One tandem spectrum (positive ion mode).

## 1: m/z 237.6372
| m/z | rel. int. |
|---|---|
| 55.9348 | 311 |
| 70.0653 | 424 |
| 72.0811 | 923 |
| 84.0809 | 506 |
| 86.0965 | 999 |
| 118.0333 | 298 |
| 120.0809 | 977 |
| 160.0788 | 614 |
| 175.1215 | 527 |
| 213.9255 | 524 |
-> No annotation. Eluted at 1.6 min.

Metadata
Source: Mus musculus
Mass spectrometer: Q-Exactive
Preparation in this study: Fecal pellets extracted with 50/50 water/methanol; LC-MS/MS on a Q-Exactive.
Medium: high-fat diet
Genotype: LDLR knockout
Dose: 8 weeks
Extract: 50/50 water/methanol
Treatment: room air control
Time: collection 8
Material: feces
Setting: On counter
Cage: 3
Latitude and longitude as deposited: 32.84 N, 117.26 W
Data set: Mouse Fecal Metabolites
Tags: Mouse, Fecal, Feces
